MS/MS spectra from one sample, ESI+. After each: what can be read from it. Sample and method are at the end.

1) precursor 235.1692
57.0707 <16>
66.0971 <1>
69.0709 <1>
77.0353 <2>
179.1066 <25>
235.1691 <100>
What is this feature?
Likely formula C15H22O2 ([M+H]+, ion C15H23O2+). Eluted at 6.3 min.
Candidates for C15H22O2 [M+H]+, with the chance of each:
- 3,5-Ditert-butyl-4-hydroxybenzaldehyde, CC(C)(C)c1cc(C=O)cc(C(C)(C)C)c1O: 32%
- other: 68%
Fragment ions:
- 57.0707 C4H9+
- 69.0709 C5H9+
- 179.1066 C11H15O2+ (C4H8 lost)
- 235.1691 precursor

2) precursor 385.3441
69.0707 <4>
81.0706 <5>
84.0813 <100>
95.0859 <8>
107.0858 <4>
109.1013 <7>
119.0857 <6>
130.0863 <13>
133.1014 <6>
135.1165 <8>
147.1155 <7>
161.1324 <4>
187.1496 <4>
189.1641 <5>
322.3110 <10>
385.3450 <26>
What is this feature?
Likely formula C22H44N2O3 ([M+H]+, ion C22H45N2O3+). Class: Carboxylic acids and derivatives. Eluted at 6.1 min.
Candidates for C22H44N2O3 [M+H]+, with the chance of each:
- 2-amino-6-(hexadecanoylamino)hexanoic acid, CCCCCCCCCCCCCCCC(=O)NCCCCC(N)C(=O)O: 18%
- Lys-C16:0, CCCCCCCCCCCCCCCC(=O)NC(CCCCN)C(=O)O: 12%
- other: 70%
Fragment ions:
- 69.0707 C5H9+
- 81.0706 C6H9+
- 84.0813 C5H10N+
- 95.0859 C7H11+
- 107.0858 C8H11+
- 109.1013 C8H13+
- 119.0857 C9H11+
- 130.0863 C6H12NO2+
- 133.1014 C10H13+
- 135.1165 C10H15+
- 161.1324 C12H17+
- 189.1641 C14H21+
- 322.3110 C21H40NO+ (CH5NO2 lost)
- 385.3450 precursor

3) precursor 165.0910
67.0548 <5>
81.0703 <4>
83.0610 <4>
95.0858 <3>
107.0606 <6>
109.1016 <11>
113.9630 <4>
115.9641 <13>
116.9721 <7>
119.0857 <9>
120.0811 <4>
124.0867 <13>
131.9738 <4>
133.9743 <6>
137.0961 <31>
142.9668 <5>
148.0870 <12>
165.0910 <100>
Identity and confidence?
Precursor loses CO to 137.0961, CH2O2 to 119.0857. Small ions: 148.0870 C8H10N3+, 137.0961 C9H13O+, 124.0867 C6H10N3+, 120.0811 C8H10N+, 119.0857 C9H11+, 109.1016 C8H13+, 107.0606 C6H7N2+, 95.0858 C7H11+, 81.0703 C6H9+, 67.0548 C5H7+. Eluted at 6.3 min.

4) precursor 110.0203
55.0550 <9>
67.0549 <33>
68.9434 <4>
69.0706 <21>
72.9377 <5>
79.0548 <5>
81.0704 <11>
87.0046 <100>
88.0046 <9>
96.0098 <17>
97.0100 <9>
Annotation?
No confident match or formula. Eluted at 6.5 min.

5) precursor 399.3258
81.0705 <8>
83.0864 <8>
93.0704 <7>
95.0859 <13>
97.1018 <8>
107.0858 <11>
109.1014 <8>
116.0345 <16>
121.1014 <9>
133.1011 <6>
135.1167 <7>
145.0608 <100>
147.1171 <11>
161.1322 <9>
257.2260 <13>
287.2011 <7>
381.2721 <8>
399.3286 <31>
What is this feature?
The ion is C27H43O2+. Some main peaks are unassigned, so the spectrum may be mixed. Eluted at 6.1 min.

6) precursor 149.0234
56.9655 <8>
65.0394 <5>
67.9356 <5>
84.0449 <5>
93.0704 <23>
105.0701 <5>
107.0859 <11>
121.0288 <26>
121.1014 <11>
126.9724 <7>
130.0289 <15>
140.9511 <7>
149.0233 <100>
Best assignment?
Tentative composition C8H5O3+. Eluted at 6.3 min.

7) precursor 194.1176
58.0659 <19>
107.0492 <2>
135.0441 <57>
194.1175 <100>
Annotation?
[M]+ of C11H16NO2; best candidate, uncertain: (4-carboxyphenyl)methyl-trimethylazanium, C[N+](C)(C)Cc1ccc(C(=O)O)cc1. Eluted at 6.2 min.
Candidates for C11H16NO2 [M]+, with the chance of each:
- (4-carboxyphenyl)methyl-trimethylazanium, C[N+](C)(C)Cc1ccc(C(=O)O)cc1: 57%
- (3-carboxyphenyl)methyl-trimethylazanium, C[N+](C)(C)Cc1cccc(C(=O)O)c1: 6%
- other: 37%
Fragment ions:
- 58.0659 C3H8N+
- 107.0492 C7H7O+ (C4H9NO lost)
- 135.0441 C8H7O2+ (C3H9N lost)
- 194.1175 precursor

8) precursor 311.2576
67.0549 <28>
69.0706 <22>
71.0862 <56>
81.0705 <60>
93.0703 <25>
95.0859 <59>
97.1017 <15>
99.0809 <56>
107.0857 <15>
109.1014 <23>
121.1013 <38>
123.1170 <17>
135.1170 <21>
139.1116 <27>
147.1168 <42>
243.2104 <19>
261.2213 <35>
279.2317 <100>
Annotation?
A weak lead: FA 18:2;O methyl ester, C19H34O3, [M+H]+. Eluted at 6.5 min.
Fragment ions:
- 67.0549 C5H7+
- 69.0706 C5H9+
- 71.0862 C5H11+
- 81.0705 C6H9+
- 93.0703 C7H9+
- 95.0859 C7H11+
- 97.1017 C7H13+
- 99.0809 C6H11O+
- 107.0857 C8H11+
- 109.1014 C8H13+
- 121.1013 C9H13+
- 123.1170 C9H15+
- 135.1170 C10H15+
- 139.1116 C9H15O+
- 147.1168 C11H15+
- 243.2104 C18H27+ (CH8O3 lost)
- 261.2213 C18H29O+ (CH6O2 lost)
- 279.2317 C18H31O2+ (CH4O lost)

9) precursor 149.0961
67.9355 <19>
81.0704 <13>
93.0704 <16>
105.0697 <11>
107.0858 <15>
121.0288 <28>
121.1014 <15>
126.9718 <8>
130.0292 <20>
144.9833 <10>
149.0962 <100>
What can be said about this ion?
The ion is C10H13O+. Eluted at 6.3 min.

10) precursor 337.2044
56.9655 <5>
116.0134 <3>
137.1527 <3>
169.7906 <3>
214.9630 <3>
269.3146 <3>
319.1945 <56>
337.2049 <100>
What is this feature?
Formula candidates: C19H30ClN2O+ (score 0.20, explains 50%). Precursor loses H2O to 319.1945. Eluted at 6.5 min.

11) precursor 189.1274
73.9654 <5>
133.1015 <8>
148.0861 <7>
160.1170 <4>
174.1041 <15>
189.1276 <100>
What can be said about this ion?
Likely formula C13H16O ([M+H]+, ion C13H17O+). Eluted at 6.2 min.
Candidates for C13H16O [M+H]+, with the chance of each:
- 4-methyl-3,5-bis(prop-2-enyl)phenol, C=CCc1cc(O)cc(CC=C)c1C: 7%
- 2-methyl-4,6-bis(prop-2-enyl)phenol, C=CCc1cc(C)c(O)c(CC=C)c1: 6%
- 2-methoxy-1,4-bis(prop-2-enyl)benzene, C=CCc1ccc(CC=C)c(OC)c1: 4%
- other: 83%
Fragment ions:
- 133.1015 C10H13+ (C3H4O lost)
- 174.1041 C12H14O+•
- 189.1276 precursor

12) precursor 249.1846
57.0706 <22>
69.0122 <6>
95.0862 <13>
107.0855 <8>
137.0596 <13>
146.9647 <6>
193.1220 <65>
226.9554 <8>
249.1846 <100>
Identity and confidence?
[M+H]+ of C16H24O2, probably 3',5'-Bis(tert-butyl)-4'-hydroxyacetophenone, CC(=O)c1cc(C(C)(C)C)c(O)c(C(C)(C)C)c1. Eluted at 6.3 min.
Candidates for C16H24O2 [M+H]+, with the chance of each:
- 3',5'-Bis(tert-butyl)-4'-hydroxyacetophenone, CC(=O)c1cc(C(C)(C)C)c(O)c(C(C)(C)C)c1: 73%
- 1-(3,5-ditert-butyl-2-hydroxyphenyl)ethanone, CC(=O)c1cc(C(C)(C)C)cc(C(C)(C)C)c1O: 3%
- 7-tert-butyl-2,2,8-trimethyl-3,4-dihydrochromen-6-ol, Cc1c2c(cc(O)c1C(C)(C)C)CCC(C)(C)O2: 3%
- other: 21%
Fragment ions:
- 57.0706 C4H9+ (piece *C(C)(C)C)
- 95.0862 C7H11+
- 107.0855 C8H11+
- 137.0596 C8H9O2+
- 193.1220 C12H17O2+ (piece *c1cc(C(C)=O)cc(C(C)(C)C)c1O)
- 249.1846 precursor

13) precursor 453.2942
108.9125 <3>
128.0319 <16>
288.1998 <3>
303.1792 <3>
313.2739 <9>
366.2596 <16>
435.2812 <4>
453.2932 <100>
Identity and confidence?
Likely formula C22H42N2O6 ([M+Na]+, ion C22H42N2NaO6+). Class: Carboxylic acids and derivatives. A better scan would help confirm this. Eluted at 6.2 min.
Candidates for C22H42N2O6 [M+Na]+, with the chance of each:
- N-3-hydroxy-13-methyl-hexadecanoyl glycyl-serine, CC(C)CCCCCCCCCCCC(O)CC(=O)NCC(=O)NC(CO)C(=O)O: 30%
- CCCCCCCCCCCCCCC(O)CC(=O)NCC(=O)NC(CO)C(=O)O (in silico): 4%
- other: 66%
Fragment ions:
- 128.0319 C3H7NNaO3+
- 313.2739 C19H37O3+
- 453.2932 precursor

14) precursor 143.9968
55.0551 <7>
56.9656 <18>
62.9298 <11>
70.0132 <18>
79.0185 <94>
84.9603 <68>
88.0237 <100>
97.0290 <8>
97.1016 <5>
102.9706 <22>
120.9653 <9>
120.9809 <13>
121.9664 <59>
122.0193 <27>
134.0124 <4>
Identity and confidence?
Small ions: 97.0290 C5H5O2+, 79.0185 C5H3O+. Eluted at 6.6 min.

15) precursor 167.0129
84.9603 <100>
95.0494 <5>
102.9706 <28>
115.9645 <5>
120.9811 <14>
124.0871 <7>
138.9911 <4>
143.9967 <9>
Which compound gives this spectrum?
Likely inorganic or metal-containing ion. Eluted at 6.3 min.

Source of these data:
Organism: Rattus norvegicus
Acquired on: Q Exactive
Study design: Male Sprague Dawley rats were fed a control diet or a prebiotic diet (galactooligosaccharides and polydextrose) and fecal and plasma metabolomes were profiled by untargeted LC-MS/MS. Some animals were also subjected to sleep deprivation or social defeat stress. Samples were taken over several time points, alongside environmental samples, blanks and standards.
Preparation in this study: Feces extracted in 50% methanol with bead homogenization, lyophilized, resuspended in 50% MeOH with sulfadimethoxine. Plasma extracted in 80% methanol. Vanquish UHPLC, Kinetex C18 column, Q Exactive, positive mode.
Sample metadata: material: feces; treatment: prebiotic diet (GOS and polydextrose); sleep: sleep deprivation; strain: Sprague Dawley; latitude and longitude as deposited: 42.06 N, 87.67 W; method: C18 reverse phase, positive mode, Q Exactive; extract: methanol-water methanol-water (1:1); time: time point 3
Data set: ONR Primary - Stool and Plasma
Tags: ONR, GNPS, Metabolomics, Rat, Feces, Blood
